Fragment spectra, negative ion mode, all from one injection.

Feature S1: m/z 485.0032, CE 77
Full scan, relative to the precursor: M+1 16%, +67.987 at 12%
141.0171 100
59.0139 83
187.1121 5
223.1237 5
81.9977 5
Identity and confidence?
Reads as salt cluster ion (C12H18O12Na4K-). This scan alone may not settle the call. Estimated probability 0.80. It comes off at 530 s.

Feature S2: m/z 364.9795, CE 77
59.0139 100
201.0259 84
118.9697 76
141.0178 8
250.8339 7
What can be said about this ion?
Tentative formulas, best first: C6H11N2O12P2-, score 0.12. It comes off at 531 s.

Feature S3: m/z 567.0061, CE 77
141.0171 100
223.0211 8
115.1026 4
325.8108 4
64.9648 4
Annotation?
Reads as salt cluster ion (C12H21O16PNa5-). This scan alone may not settle the call. Estimated probability 0.74. It comes off at 530 s.

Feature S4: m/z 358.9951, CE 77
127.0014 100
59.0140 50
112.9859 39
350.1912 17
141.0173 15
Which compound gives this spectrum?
Reads as salt cluster ion (C8H9O8F3Na3-). Estimated probability 0.96. It comes off at 531 s.

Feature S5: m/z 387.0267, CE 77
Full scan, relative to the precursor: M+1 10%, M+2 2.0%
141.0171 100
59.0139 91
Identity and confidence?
Reads as salt cluster ion (C10H15O10Na4-). Estimated probability 0.86. It comes off at 532 s.

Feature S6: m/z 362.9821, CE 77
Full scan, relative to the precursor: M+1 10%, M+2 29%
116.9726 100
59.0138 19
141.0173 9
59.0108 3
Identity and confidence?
Reads as salt cluster ion (C8H12O8ClNa4-). Estimated probability 0.94. It comes off at 530 s.

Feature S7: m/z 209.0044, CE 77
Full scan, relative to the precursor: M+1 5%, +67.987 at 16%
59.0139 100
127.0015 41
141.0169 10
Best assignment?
Reads as salt cluster ion (C5H7O6Na2-). Estimated probability 0.97. It comes off at 530 s.

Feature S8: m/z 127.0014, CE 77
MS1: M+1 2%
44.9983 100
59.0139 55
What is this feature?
Reads as salt cluster ion (C3H4O4Na-). Estimated probability 0.97. It comes off at 531 s.

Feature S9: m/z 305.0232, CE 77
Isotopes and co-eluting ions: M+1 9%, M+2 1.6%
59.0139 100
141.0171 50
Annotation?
Reads as salt cluster ion (C8H12O8Na3-). Estimated probability 0.97. It comes off at 532 s.

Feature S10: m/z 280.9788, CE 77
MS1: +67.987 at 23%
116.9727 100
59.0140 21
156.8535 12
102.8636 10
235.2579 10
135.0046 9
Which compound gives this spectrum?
Likely inorganic or metal-containing ion. Estimated probability 0.65. It comes off at 530 s.

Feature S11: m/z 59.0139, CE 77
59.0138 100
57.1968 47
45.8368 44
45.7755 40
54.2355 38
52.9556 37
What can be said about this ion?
Ion formula C2H3O2-; adduct and structure open. This scan alone may not settle the call. Some main peaks are unassigned, so the spectrum may be mixed. It comes off at 530 s.

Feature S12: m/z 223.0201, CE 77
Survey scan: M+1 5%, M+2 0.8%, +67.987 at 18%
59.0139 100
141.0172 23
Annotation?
Reads as salt cluster ion (C6H9O6Na2-). Estimated probability 0.97. It comes off at 531 s.

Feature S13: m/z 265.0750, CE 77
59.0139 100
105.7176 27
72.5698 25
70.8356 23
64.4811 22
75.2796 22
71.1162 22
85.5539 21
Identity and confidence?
Ion formula C10H17O6S-; adduct and structure open. This scan alone may not settle the call. Some main peaks are unassigned, so the spectrum may be mixed. It comes off at 530 s.

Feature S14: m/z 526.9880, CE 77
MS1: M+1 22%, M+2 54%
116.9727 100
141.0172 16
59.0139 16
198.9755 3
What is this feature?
Likely inorganic or metal-containing ion. Estimated probability 0.80. It comes off at 530 s.

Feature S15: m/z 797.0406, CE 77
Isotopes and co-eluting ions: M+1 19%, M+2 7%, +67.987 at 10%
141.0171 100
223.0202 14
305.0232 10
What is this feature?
Reads as salt cluster ion (C20H30O20Na9-). Estimated probability 0.82. It comes off at 530 s.

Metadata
Organism: Escherichia coli
Instrument: Thermo Orbitrap Exploris 240
Preparation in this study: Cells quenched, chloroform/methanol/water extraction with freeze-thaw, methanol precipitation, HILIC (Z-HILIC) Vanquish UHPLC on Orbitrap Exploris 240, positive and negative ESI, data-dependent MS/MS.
Time: 2 h
Material: bacterial cell pellet
Strain: clinical isolate
Treatment: untreated growth control
This injection: sample source: E coli bacteria medium supernatant
Dataset: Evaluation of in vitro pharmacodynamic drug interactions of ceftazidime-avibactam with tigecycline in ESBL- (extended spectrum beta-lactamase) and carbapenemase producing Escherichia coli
